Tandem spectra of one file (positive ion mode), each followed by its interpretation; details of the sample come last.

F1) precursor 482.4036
{45.0336, 38} "C2H5O+"
{45.0462, 12}
{57.0729, 11}
{87.0467, 7}
{89.0619, 14}
{177.1136, 11}
{181.0867, 6} "C10H13O3+"
{205.0367, 6}
{251.1291, 8}
{271.2407, 8}
{275.1219, 11}
{283.1502, 9}
{283.1756, 100} "C12H27O7+"
{284.1833, 6}
{335.2603, 6}
{363.8462, 8}
{463.3271, 6}
{465.3769, 9} "C25H53O7+"
Result: C25H56NO7+; most likely C25H52O7 as [M+NH4]+. No structure assigned. Class: Organooxygen compounds. This scan alone may not settle the call. Elutes at 23.0 min.
Chance of each structure for C25H52O7 [M+NH4]+: CCCCCCCCCCCCCOCCOCCOCCOCCOCCOCCO, p=25% | CCCCCCCCCCCC(C)OCCOCCOCCOCCOCCOCCO (in silico), p=5% | other, p=70%

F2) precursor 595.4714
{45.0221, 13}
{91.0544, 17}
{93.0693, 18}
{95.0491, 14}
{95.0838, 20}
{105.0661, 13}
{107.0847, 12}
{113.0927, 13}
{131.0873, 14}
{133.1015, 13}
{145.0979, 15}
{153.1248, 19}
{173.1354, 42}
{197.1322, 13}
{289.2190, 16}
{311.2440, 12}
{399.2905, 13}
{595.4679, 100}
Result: By mass alone: 133.1015 C10H13+, 107.0847 C8H11+, 105.0661 C3H9N2O2+, 95.0491 C6H7O+, 93.0693 C7H9+, 91.0544 C7H7+. Commonly read as 91.0544 (benzyl or tropylium), though other structures fit. No formula scored well. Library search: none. Elutes at 23.0 min.

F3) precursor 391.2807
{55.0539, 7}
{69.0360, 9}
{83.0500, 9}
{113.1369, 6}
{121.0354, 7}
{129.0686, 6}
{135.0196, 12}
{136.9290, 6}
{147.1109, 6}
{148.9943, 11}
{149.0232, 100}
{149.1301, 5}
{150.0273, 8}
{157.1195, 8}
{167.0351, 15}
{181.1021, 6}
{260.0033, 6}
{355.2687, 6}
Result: Best ion formula, uncertain: C22H40NaO4+. Elutes at 23.0 min.

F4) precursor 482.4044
{45.0339, 17} "C2H5O+"
{72.0894, 8}
{89.0137, 9}
{89.0589, 38}
{90.0597, 10}
{107.0849, 11} "C8H11+"
{109.0995, 9}
{133.0847, 48}
{143.0222, 10}
{147.1084, 11}
{177.1133, 26}
{194.0507, 8}
{261.0417, 9}
{279.1552, 9}
{283.1754, 100} "C12H27O7+"
{284.1759, 17}
{465.3781, 11} "C25H53O7+"
{480.4378, 9}
Result: C25H56NO7+; most likely C25H52O7 as [M+NH4]+. No structure assigned. Class: Organooxygen compounds. This scan alone may not settle the call. Elutes at 23.0 min.
Chance of each structure for C25H52O7 [M+NH4]+: CCCCCCCCCCCCCOCCOCCOCCOCCOCCOCCO, p=25% | CCCCCCCCCCCC(C)OCCOCCOCCOCCOCCOCCO (in silico), p=5% | other, p=70%

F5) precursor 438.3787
{69.0688, 12}
{88.9623, 13}
{89.0590, 45}
{95.0270, 12}
{95.0849, 15} "C7H11+"
{107.0846, 12} "C8H11+"
{107.1078, 11}
{109.1027, 20}
{121.0677, 12}
{123.1162, 11} "C9H15+"
{133.0852, 39}
{133.1011, 13} "C10H13+"
{138.0988, 13}
{185.1360, 14}
{215.1738, 11}
{219.2101, 11} "C16H27+"
{239.1487, 100} "C10H23O6+"
{240.1507, 12}
Result: C23H52NO6+; most likely C23H48O6 as [M+NH4]+. No structure assigned. This scan alone may not settle the call. Elutes at 23.0 min.
Chance of each structure for C23H48O6 [M+NH4]+: 2-[2-[2-[2-(2-tridecoxyethoxy)ethoxy]ethoxy]ethoxy]ethanol, CCCCCCCCCCCCCOCCOCCOCCOCCOCCO, p=25% | other, p=75%

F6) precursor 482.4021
{45.0334, 64} "C2H5O+"
{71.0886, 12}
{89.0591, 100}
{125.1353, 10}
{133.0857, 99}
{177.1073, 12}
{191.1121, 10}
{207.1349, 11}
{221.1371, 10}
{239.1487, 11} "C10H23O6+"
{283.1758, 88} "C12H27O7+"
{335.2206, 10}
{350.6875, 13}
{441.7972, 11}
{447.4216, 12}
{463.3477, 10}
{465.3727, 13}
{482.4052, 11} "C25H56NO7+ (precursor)"
Result: C25H56NO7+; most likely C25H52O7 as [M+NH4]+. No structure assigned. Class: Organooxygen compounds. This scan alone may not settle the call. Elutes at 23.0 min.
Chance of each structure for C25H52O7 [M+NH4]+: CCCCCCCCCCCCCOCCOCCOCCOCCOCCOCCO, p=22% | CCCCCCCCCCCC(C)OCCOCCOCCOCCOCCOCCO (in silico), p=5% | other, p=73%

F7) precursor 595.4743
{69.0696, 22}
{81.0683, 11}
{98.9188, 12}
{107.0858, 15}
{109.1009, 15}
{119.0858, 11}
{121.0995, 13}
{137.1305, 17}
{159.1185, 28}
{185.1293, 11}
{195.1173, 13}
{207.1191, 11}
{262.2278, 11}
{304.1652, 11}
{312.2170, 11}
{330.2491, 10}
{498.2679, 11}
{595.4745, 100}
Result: By mass alone: 119.0858 C9H11+, 109.1009 C8H13+, 107.0858 C8H11+, 69.0696 C5H9+. No formula scored well. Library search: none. Elutes at 23.1 min.

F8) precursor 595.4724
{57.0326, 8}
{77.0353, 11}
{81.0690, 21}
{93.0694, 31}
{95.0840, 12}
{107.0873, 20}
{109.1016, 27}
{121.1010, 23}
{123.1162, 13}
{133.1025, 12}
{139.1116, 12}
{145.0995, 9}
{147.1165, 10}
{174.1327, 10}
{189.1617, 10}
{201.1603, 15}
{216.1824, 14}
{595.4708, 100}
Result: Best ion formula, uncertain: C39H63O4+. This scan alone may not settle the call. Elutes at 23.1 min.

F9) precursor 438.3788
{45.0332, 50} "C2H5O+"
{89.0595, 34}
{95.0857, 21} "C7H11+"
{110.1025, 10}
{110.1173, 10}
{117.0719, 10}
{123.0810, 11} "C8H11O+"
{123.1177, 20}
{133.0860, 33}
{135.1140, 12}
{150.1357, 11}
{152.1181, 10}
{154.1231, 11} "C9H16NO+"
{177.1160, 15}
{202.1754, 11}
{239.1496, 100} "C10H23O6+"
{271.2063, 14}
{403.3399, 10} "C23H47O5+"
Result: Best ion formula, uncertain: C23H52NO6+. This scan alone may not settle the call. Elutes at 23.1 min.
Chance of each structure for C23H48O6 [M+NH4]+: 2-[2-[2-[2-(2-tridecoxyethoxy)ethoxy]ethoxy]ethoxy]ethanol, CCCCCCCCCCCCCOCCOCCOCCOCCOCCO, p=24% | other, p=76%

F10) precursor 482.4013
{45.0341, 29} "C2H5O+"
{85.1001, 8} "C6H13+"
{87.0484, 7}
{88.9707, 8}
{89.0596, 88}
{97.0655, 8} "C6H9O+"
{107.0845, 8} "C8H11+"
{123.1194, 8}
{133.0878, 32}
{134.1019, 8}
{135.0779, 7}
{177.1083, 20}
{179.0737, 10}
{283.1771, 100}
{284.1858, 8}
{385.3096, 8}
{431.4360, 10}
{445.3324, 9}
Result: Composition C25H56NO7+; not identified further. Class: Organooxygen compounds. This scan alone may not settle the call. Elutes at 23.1 min.

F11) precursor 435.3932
{57.0705, 11} "C4H9+"
{69.0698, 10} "C5H9+"
{79.0548, 10} "C6H7+"
{84.0829, 10}
{85.1007, 11} "C6H13+"
{89.0585, 10}
{93.0692, 8} "C7H9+"
{100.0771, 9}
{105.0720, 9}
{111.0764, 9}
{126.1277, 14} "C8H16N+"
{133.0880, 15}
{149.1076, 11} "C9H13N2+"
{154.1222, 100} "C9H16NO+"
{155.1239, 13}
{171.1482, 64} "C9H19N2O+"
{182.0629, 9}
{429.1373, 9}
Result: Best ion formula, uncertain: C27H51N2O2+. Elutes at 23.1 min.

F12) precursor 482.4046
{45.0125, 9}
{45.0336, 38} "C2H5O+"
{88.9573, 5}
{89.0582, 39}
{99.0420, 5}
{111.0440, 7} "C6H7O2+"
{133.0868, 18}
{134.0928, 7}
{139.0362, 4}
{171.0797, 9}
{177.1130, 10}
{186.1381, 4}
{195.1159, 5}
{251.1236, 5}
{283.1755, 100} "C12H27O7+"
{284.1789, 20}
{289.1286, 5}
{322.3329, 6}
Result: C25H56NO7+; most likely C25H52O7 as [M+NH4]+. No structure assigned. Class: Organooxygen compounds. This scan alone may not settle the call. Elutes at 23.1 min.
Chance of each structure for C25H52O7 [M+NH4]+: CCCCCCCCCCCCCOCCOCCOCCOCCOCCOCCO, p=25% | CCCCCCCCCCCC(C)OCCOCCOCCOCCOCCOCCO (in silico), p=5% | other, p=70%

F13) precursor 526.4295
{45.0330, 28} "C2H5O+"
{89.0588, 46}
{106.1117, 7}
{114.9579, 6}
{123.1164, 6} "C9H15+"
{133.0849, 22}
{134.0892, 8}
{134.1107, 8}
{156.1122, 8}
{177.1099, 11}
{195.1275, 6}
{203.1782, 6} "C15H23+"
{222.1421, 7}
{272.1747, 7}
{326.9914, 6}
{327.2016, 100} "C14H31O8+"
{328.2013, 15}
{526.4360, 14} "C27H60NO8+ (precursor)"
Result: C27H60NO8+; most likely C27H56O8 as [M+NH4]+. No structure assigned. Class: Organooxygen compounds. This scan alone may not settle the call. Elutes at 23.1 min.

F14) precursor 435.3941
{57.0695, 8} "C4H9+"
{89.0598, 14}
{91.0560, 12}
{93.0363, 10}
{99.0613, 9}
{109.1003, 17} "C8H13+"
{121.0976, 7} "C4H13N2O2+"
{123.0793, 7} "C8H11O+"
{135.0858, 7}
{141.0536, 7}
{151.1501, 6}
{153.0914, 9} "C9H13O2+"
{154.1234, 71} "C9H16NO+"
{155.1288, 7}
{171.1484, 100} "C9H19N2O+"
{177.1134, 7}
{418.3072, 6}
{435.3956, 12} "C27H51N2O2+ (precursor)"
Result: Best ion formula, uncertain: C27H51N2O2+. This scan alone may not settle the call. Elutes at 23.1 min.

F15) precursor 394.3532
{45.0329, 28} "C2H5O+"
{55.0553, 8}
{69.0711, 8}
{71.0489, 9} "C4H7O+"
{78.9824, 9}
{79.0516, 9}
{89.0603, 22}
{107.0682, 8}
{123.0474, 7}
{133.0828, 22}
{161.1316, 8} "C12H17+"
{161.9621, 7}
{171.1138, 8}
{179.1023, 7}
{183.2076, 11}
{195.1225, 100} "C8H19O5+"
{196.1268, 13}
{271.2371, 9}
Result: C21H48NO5+; most likely C21H44O5 as [M+NH4]+. No structure assigned. Class: Organooxygen compounds. This scan alone may not settle the call. Elutes at 23.1 min.
Chance of each structure for C21H44O5 [M+NH4]+: 2-[2-[2-(2-tridecoxyethoxy)ethoxy]ethoxy]ethanol, CCCCCCCCCCCCCOCCOCCOCCOCCO, p=10% | 2-[2-[2-(2-tridecan-7-yloxyethoxy)ethoxy]ethoxy]ethanol, CCCCCCC(CCCCCC)OCCOCCOCCOCCO, p=5% | CCCCCCCCCCCC(C)OCCOCCOCCOCCO (in silico), p=4% | other, p=81%

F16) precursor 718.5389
{57.0683, 13}
{71.0890, 9}
{97.1001, 12} "C7H13+"
{109.0994, 8}
{151.1157, 9}
{153.1274, 8} "C10H17O+"
{157.1227, 11} "C9H17O2+"
{165.1625, 8}
{184.0732, 100} "C5H15NO4P+"
{186.0781, 12}
{239.2405, 9}
{291.2968, 8}
{309.2180, 12} "C15H34O4P+"
{449.3694, 8}
{577.5181, 35} "C37H69O4+"
{578.5194, 31}
{703.5110, 9}
{718.5444, 38} "C39H77NO8P+ (precursor)"
Result: Best ion formula, uncertain: C39H77NO8P+. Class: Glycerophospholipids. This scan alone may not settle the call. Elutes at 23.2 min.

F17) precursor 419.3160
{45.0346, 19}
{57.0698, 10} "C4H9+"
{61.0277, 13} "C2H5O2+"
{64.0358, 13}
{71.0846, 56} "C5H11+"
{72.0849, 10}
{81.0680, 8}
{85.1011, 18} "C6H13+"
{89.0589, 27}
{127.1486, 14} "C9H19+"
{133.0844, 24}
{134.0876, 8}
{149.0234, 100} "C8H5O3+"
{150.0267, 16}
{167.0325, 18}
{173.0956, 10} "C12H13O+"
{177.0904, 9} "C11H13O2+"
{183.0575, 11}
Result: C26H43O4+; most likely C26H42O4 as [M+H]+. No structure assigned. Class: Steroids and steroid derivatives. This scan alone may not settle the call. Elutes at 23.2 min.
Chance of each structure for C26H42O4 [M+H]+: COC(=O)CC(C)C1CCC2C3CCC4CC(OC(C)=O)CCC4(C)C3CCC12C (in silico), p=6% | COC(=O)CCCC1CCC2C3CCC4CC(OC(C)=O)CCC4(C)C3CCC12C, p=4% | Maxacalcitol, C=C1C(=CC=C2CCCC3(C)C2CCC3C(C)OCCC(C)(C)O)CC(O)CC1O, p=4% | Diisononyl phthalate, CC(C)CCCCCCOC(=O)c1ccccc1C(=O)OCCCCCCC(C)C, p=3% | other, p=83%

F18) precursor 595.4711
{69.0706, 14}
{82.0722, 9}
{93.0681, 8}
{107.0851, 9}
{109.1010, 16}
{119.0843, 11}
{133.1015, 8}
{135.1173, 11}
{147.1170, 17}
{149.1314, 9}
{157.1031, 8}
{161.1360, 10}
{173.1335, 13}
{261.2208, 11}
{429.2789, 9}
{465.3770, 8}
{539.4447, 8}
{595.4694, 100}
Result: Best ion formula, uncertain: C39H63O4+. Elutes at 23.2 min.

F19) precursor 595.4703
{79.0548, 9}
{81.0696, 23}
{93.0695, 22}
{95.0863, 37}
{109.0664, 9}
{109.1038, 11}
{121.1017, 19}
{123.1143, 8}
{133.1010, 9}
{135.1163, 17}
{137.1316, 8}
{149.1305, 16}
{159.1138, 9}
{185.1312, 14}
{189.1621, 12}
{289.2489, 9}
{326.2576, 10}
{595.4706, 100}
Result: Composition C39H63O4+; not identified further. Elutes at 23.2 min.

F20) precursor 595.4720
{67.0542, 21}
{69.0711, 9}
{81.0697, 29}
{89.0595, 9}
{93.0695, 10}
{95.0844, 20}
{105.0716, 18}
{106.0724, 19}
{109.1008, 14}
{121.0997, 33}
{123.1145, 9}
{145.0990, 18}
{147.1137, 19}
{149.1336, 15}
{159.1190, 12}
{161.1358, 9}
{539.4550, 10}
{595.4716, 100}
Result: Composition C39H63O4+; not identified further. This scan alone may not settle the call. Elutes at 23.3 min.

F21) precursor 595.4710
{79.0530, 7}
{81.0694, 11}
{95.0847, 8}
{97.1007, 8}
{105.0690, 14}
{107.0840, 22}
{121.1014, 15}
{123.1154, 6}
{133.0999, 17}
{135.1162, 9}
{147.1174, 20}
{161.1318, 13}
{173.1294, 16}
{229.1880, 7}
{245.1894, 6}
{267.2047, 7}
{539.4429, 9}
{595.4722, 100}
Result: Best ion formula, uncertain: C39H63O4+. Elutes at 23.3 min.

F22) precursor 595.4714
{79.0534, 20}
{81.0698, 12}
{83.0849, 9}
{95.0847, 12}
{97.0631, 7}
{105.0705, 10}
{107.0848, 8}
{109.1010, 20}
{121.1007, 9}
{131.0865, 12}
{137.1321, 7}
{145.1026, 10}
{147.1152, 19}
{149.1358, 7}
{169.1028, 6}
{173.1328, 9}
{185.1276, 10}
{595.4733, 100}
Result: Best ion formula, uncertain: C39H63O4+. Elutes at 23.3 min.

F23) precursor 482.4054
{45.0337, 29} "C2H5O+"
{67.0559, 13}
{89.0318, 8}
{89.0604, 13}
{93.1041, 12}
{110.1010, 9}
{111.1186, 8}
{127.0386, 9} "C6H7O3+"
{133.0837, 12}
{145.0999, 24}
{174.1231, 7}
{207.1405, 9}
{283.1759, 100} "C12H27O7+"
{284.1806, 7}
{305.1711, 8}
{322.3491, 7}
{352.1411, 7}
{465.3736, 7}
Result: C25H56NO7+; most likely C25H52O7 as [M+NH4]+. No structure assigned. This scan alone may not settle the call. Elutes at 23.3 min.
Chance of each structure for C25H52O7 [M+NH4]+: CCCCCCCCCCCCCOCCOCCOCCOCCOCCOCCO, p=7% | CCCCCCCCCCCC(C)OCCOCCOCCOCCOCCOCCO (in silico), p=5% | other, p=88%

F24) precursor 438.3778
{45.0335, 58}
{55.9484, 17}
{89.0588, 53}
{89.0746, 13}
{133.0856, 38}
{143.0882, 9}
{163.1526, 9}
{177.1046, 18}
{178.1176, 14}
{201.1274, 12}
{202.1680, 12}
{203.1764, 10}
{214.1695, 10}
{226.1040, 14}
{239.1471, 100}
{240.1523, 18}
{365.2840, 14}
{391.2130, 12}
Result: Best ion formula, uncertain: C23H52NO6+. This scan alone may not settle the call. Elutes at 23.3 min.

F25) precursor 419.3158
{57.0705, 36} "C4H9+"
{71.0859, 30} "C5H11+"
{72.0892, 6}
{85.1001, 23} "C6H13+"
{99.0431, 11} "C5H7O2+"
{111.0450, 11}
{111.0812, 7} "C7H11O+"
{119.0879, 7}
{121.1002, 10} "C9H13+"
{123.1188, 7}
{149.0230, 100} "C8H5O3+"
{150.0276, 19}
{151.0747, 9} "C9H11O2+"
{159.1133, 7}
{239.1512, 16}
{247.1481, 8}
{315.1973, 10}
{401.3023, 8}
Result: C26H43O4+; most likely C26H42O4 as [M+H]+. No structure assigned. Class: Benzene and substituted derivatives. This scan alone may not settle the call. Elutes at 23.3 min.
Chance of each structure for C26H42O4 [M+H]+: Diisononyl phthalate, CC(C)CCCCCCOC(=O)c1ccccc1C(=O)OCCCCCCC(C)C, p=30% | Octyl decyl phthalate, CCCCCCCCCCOC(=O)c1ccccc1C(=O)OCCCCCCCC, p=4% | Dinonyl phthalate, CCCCCCCCCOC(=O)c1ccccc1C(=O)OCCCCCCCCC, p=4% | other, p=62%

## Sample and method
Instrument: Bruker Daltonics maXis series
Preparation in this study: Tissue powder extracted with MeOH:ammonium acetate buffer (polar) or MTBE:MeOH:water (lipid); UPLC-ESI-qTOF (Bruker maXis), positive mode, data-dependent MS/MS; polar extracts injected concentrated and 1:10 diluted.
Method: concentrated injection, positive mode
Run type: pooled QC
Project: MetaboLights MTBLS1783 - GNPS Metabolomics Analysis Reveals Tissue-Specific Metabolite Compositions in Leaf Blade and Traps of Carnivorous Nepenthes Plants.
